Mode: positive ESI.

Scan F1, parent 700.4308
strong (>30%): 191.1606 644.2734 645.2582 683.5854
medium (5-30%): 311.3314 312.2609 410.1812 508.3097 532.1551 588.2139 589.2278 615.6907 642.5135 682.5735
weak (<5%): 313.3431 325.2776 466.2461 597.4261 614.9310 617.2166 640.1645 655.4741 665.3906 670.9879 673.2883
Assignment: Tentative composition C42H58N3O6+. Another ion of the same compound would help confirm this. Some main peaks are unassigned, so the spectrum may be mixed. Retention 10.8 min.

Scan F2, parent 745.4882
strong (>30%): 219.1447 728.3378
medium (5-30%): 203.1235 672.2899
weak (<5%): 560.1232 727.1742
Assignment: Likely formula C44H61N3O6 ([M+NH4]+, ion C44H65N4O6+). Another ion of the same compound would help confirm this. Retention 11.2 min.
Fragment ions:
- 219.1447: C8H19N4O3+

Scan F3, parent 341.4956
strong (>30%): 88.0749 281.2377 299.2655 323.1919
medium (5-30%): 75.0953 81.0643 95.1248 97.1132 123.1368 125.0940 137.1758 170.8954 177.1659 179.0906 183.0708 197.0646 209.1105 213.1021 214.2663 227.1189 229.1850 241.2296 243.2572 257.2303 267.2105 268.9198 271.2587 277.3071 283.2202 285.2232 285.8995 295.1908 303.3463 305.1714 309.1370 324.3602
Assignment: Fragments with one fitting formula: 88.0749 C4H10NO+. No formula scored well. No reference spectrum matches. Retention 11.1 min.

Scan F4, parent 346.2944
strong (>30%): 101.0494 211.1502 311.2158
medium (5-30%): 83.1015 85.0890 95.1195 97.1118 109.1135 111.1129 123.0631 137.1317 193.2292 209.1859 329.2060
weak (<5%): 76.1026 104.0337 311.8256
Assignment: Tentative composition C19H40NO4+. This scan alone may not settle the call. Some main peaks are unassigned, so the spectrum may be mixed. Retention 10.2 min.

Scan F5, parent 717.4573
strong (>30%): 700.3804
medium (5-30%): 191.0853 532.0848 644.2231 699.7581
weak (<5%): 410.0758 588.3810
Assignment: Tentative composition C42H61N4O6+. This scan alone may not settle the call. Some main peaks are unassigned, so the spectrum may be mixed. Retention 10.8 min.

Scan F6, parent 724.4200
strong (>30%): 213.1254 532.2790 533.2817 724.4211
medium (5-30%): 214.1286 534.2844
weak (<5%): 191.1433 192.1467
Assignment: Tentative composition C42H57N3NaO6+. What was isolated is the M+2 isotope of that ion. Retention 10.8 min.

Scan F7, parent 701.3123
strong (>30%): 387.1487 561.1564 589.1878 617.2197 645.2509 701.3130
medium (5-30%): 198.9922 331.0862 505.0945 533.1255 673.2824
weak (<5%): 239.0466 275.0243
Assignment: Neutral losses: C4H8 to 645.2509. Tentative formulas, best first: C35H50NaO13+ (score 0.50, explains 93%). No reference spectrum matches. Retention 10.6 min.

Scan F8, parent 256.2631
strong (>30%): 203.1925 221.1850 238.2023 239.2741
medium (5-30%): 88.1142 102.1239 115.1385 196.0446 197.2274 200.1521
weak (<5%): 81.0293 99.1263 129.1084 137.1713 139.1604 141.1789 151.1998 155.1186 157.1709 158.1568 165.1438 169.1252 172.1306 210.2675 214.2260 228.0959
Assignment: Tentative composition C16H34NO+. This scan alone may not settle the call. Some main peaks are unassigned, so the spectrum may be mixed. Retention 10.2 min.

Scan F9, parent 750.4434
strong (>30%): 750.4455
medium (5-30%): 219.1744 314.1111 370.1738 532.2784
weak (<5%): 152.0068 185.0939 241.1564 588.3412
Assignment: Likely formula C44H61N3O6 ([M+Na]+, ion C44H61N3NaO6+). Retention 11.3 min.
Possible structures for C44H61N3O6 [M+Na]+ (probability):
- CC(C)(C)c1cc(Cn2c(=O)n(Cc3cc(C(C)(C)C)c(O)c(C(C)(C)C)c3)c(=O)n(Cc3cc(C(C)(C)C)c(O)c(C(C)(C)C)c3)c2=O)ccc1O, p=0.24
- CCCCc1cc(O)ccc1Cn1c(=O)n(Cc2cc(CCCC)c(O)c(CCCC)c2)c(=O)n(Cc2cc(CCCC)c(O)c(CCCC)c2)c1=O, p=0.03
- something else, p=0.73
Fragment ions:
- 750.4455: C44H61N3NaO6+ precursor
- 370.1738: C18H25N3NaO4+
- 314.1111: C14H17N3NaO4+
- 241.1564: C15H22NaO+
- 219.1744: C15H23O+
- 185.0939: C11H14NaO+
- 152.0068: C3H3N3NaO3+

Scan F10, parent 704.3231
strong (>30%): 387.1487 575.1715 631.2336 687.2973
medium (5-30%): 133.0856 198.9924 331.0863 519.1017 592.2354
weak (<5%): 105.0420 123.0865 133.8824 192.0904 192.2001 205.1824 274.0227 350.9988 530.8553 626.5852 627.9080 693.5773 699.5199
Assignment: Neutral losses: NH3 to 687.2973. Tentative formulas, best first: C34H51NNaO13+ (score 0.24, explains 73%). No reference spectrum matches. Retention 10.0 min.

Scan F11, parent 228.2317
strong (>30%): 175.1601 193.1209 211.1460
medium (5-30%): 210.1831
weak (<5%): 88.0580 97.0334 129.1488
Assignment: Tentative composition C14H30NO+. This scan alone may not settle the call. Some main peaks are unassigned, so the spectrum may be mixed. Retention 10.2 min.

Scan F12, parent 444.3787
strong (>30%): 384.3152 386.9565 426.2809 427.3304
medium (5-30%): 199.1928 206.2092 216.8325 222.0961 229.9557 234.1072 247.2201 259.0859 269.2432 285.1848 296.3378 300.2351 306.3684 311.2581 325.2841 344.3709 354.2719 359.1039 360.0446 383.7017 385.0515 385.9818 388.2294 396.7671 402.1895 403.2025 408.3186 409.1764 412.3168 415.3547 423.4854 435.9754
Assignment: Likely siloxane background ion. This scan alone may not settle the call. Retention 10.4 min.

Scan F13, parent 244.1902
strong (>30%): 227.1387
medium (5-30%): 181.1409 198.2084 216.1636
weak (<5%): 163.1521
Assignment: Composition C13H26NO3+; not identified further. This scan alone may not settle the call. Some main peaks are unassigned, so the spectrum may be mixed. Retention 10.3 min.

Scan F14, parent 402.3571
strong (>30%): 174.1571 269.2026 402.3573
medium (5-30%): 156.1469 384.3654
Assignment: Composition C23H48NO4+; not identified further. This scan alone may not settle the call. Some main peaks are unassigned, so the spectrum may be mixed. Retention 10.0 min.

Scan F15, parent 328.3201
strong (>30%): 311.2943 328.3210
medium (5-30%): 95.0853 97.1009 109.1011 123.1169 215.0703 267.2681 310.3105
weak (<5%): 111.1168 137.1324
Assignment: [M+H]+ of C20H41NO2; probably NAE 18:0, CCCCCCCCCCCCCCCCCC(=O)NCCO or a near isomer. Likely class: Organonitrogen compounds. Retention 10.8 min.
Possible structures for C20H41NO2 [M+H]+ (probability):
- NAE 18:0, CCCCCCCCCCCCCCCCCC(=O)NCCO, p=0.70
- something else, p=0.30
Fragment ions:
- 328.3210: C20H42NO2+ precursor
- 311.2943: C20H39O2+ (NH3 lost)
- 310.3105: C20H40NO+ (H2O lost)
- 267.2681: C18H35O+ (C2H7NO lost)
- 123.1169: C9H15+
- 109.1011: C8H13+
- 97.1009: C7H13+
- 95.0853: C7H11+

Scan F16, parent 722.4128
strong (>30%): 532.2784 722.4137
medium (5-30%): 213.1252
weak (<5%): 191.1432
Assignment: Tentatively Antioxidant TH-1790, Cc1cc(C(C)(C)C)c(O)c(C)c1Cn1c(=O)n(Cc2c(C)cc(C(C)(C)C)c(O)c2C)c(=O)n(Cc2c(C)cc(C(C)(C)C)c(O)c2C)c1=O (C42H57N3O6, [M+Na]+). Likely class: Benzene and substituted derivatives. Retention 10.9 min.
Possible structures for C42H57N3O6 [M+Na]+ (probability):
- Antioxidant TH-1790, Cc1cc(C(C)(C)C)c(O)c(C)c1Cn1c(=O)n(Cc2c(C)cc(C(C)(C)C)c(O)c2C)c(=O)n(Cc2c(C)cc(C(C)(C)C)c(O)c2C)c1=O, p=0.57
- CCc1cc(Cn2c(=O)n(Cc3cc(CC)c(O)c(C(C)(C)C)c3)c(=O)n(Cc3cc(CC)c(O)c(C(C)(C)C)c3)c2=O)cc(C(C)(C)C)c1O, p=0.04
- CC(C)c1cc(Cn2c(=O)n(Cc3cc(C(C)C)c(O)c(C(C)C)c3)c(=O)n(Cc3cc(C(C)C)c(O)c(C(C)C)c3)c2=O)cc(C(C)C)c1O, p=0.04
- something else, p=0.35
Fragment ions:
- 722.4137: C42H57N3NaO6+ precursor
- 213.1252: C13H18NaO+
- 191.1432: C13H19O+

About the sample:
Organism or sample type: Homo sapiens
Acquired on: LTQ Velos ETD
This injection: method: LC-MS/MS lipidomics, positive mode; material: cerebrospinal fluid; clinical group: reference population, no known metabolic disease
Study: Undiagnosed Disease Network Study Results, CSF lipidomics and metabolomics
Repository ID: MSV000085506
